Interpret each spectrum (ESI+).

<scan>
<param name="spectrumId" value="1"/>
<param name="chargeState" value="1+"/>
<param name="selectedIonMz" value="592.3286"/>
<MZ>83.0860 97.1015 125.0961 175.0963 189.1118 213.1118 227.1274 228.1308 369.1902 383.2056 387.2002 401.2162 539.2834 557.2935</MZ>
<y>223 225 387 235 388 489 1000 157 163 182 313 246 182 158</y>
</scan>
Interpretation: Best ion formula, uncertain: C28H50NO12+. Retention time: 4.6 min.
Peak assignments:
83.0860 C6H11+
97.1015 C7H13+
175.0963 C8H15O4+
189.1118 C9H17O4+
213.1118 C11H17O4+
227.1274 C12H19O4+
369.1902 C19H29O7+
383.2056 C20H31O7+
387.2002 C19H31O8+
401.2162 C20H33O8+
539.2834 C28H43O10+ loss of 2 H2O + NH3

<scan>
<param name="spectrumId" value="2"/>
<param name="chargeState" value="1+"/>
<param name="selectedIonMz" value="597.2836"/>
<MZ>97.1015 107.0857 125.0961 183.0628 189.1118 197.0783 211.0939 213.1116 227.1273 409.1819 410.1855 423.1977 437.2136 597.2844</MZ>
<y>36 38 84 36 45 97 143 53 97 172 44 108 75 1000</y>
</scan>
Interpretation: By mass alone: 107.0857 C8H11+, 97.1015 C7H13+. No confident formula. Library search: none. Retention time: 4.6 min.

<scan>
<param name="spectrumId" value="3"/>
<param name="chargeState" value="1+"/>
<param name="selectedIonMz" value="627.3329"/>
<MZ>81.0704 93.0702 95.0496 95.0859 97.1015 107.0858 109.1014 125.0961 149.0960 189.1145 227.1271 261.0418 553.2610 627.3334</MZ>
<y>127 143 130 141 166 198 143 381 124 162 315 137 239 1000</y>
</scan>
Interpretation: Best ion formula, uncertain: C30H52NaO12+. Another ion of the same compound would help confirm this. Retention time: 4.6 min.
Peak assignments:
81.0704 C6H9+
93.0702 C7H9+
95.0496 C6H7O+
95.0859 C7H11+
97.1015 C7H13+
107.0858 C8H11+
109.1014 C8H13+
149.0960 C10H13O+
227.1271 C12H19O4+
553.2610 C26H42NaO11+ loss of C4H10O
627.3334 precursor

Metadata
Source given for the study: drinking fountain
Acquired on: Q Exactive
Preparation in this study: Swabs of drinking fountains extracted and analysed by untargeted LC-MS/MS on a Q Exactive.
Setting: public drinking fountain
Material: drinking fountain swab
Study: Wide MS Course Human Habitat Group 5
Keywords: Metabolomics, Meta-metabolimcs
Accession: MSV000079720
